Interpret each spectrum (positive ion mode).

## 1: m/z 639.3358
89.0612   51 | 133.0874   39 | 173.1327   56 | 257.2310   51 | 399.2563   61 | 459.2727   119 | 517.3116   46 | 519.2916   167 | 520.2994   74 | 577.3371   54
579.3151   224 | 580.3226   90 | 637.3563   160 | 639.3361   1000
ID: Losses from the precursor: C2H4O2 to 579.3151, C6H12O6 to 459.2727. Tentative composition C31H52NaO12+. This scan alone may not settle the call. Confidence 0.79. Observed at 6.5 min.

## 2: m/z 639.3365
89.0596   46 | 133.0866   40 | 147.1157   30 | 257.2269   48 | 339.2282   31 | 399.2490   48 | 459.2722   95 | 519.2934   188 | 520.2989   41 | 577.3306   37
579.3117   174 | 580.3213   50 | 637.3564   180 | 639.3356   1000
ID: Losses from the precursor: C6H12O6 to 459.2722. Tentative composition C31H52NaO12+. This scan alone may not settle the call. Observed at 6.5 min.

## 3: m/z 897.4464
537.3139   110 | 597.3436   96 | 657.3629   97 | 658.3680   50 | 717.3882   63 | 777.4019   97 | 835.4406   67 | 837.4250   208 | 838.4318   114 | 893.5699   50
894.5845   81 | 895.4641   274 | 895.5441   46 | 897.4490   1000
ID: Losses from the precursor: C2H4O2 to 837.4250. Tentative composition C43H70NaO18+. Observed at 6.5 min.

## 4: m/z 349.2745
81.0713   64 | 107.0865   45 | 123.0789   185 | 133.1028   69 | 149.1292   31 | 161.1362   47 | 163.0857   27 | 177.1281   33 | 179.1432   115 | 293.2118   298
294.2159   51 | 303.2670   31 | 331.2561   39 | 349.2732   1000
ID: Losses from the precursor: C4H8 to 293.2118. Composition C22H37O3+; not identified further. This scan alone may not settle the call. Observed at 6.5 min.

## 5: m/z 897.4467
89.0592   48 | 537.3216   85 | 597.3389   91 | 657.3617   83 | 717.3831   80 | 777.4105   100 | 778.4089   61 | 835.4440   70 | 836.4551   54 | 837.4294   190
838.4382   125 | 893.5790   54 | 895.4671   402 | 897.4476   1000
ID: Losses from the precursor: C6H12O6 to 717.3831. Tentative composition C43H70NaO18+. This scan alone may not settle the call. Observed at 6.5 min.

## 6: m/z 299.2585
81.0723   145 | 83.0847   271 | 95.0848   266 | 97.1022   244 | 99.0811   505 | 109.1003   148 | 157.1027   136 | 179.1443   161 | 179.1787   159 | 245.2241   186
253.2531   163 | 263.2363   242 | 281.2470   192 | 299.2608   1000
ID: Losses from the precursor: H2O to 281.2470, CH2O2 to 253.2531. No confident formula. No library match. Observed at 6.5 min.

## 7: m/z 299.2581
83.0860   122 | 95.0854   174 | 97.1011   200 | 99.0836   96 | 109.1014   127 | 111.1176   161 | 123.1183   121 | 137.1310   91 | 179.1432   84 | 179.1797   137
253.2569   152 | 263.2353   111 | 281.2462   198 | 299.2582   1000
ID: Composition C18H35O3+; not identified further. Observed at 6.5 min.

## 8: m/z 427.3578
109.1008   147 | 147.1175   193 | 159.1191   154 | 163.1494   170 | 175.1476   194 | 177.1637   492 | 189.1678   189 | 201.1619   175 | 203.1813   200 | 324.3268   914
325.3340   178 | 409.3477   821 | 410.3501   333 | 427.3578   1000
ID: Losses from the precursor: H2O to 409.3477. Ion C29H47O2+, likely [M+H]+ of C29H46O2; structure open. Observed at 6.5 min.

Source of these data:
Organism: Homo sapiens
Mass spectrometer: maXis
Study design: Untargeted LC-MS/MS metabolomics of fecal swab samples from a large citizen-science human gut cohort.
Material: feces
Extract: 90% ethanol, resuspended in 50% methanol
Clinical group: unhealthy (not otherwise specified)
Data set: AmericanGut3K dataset
Repository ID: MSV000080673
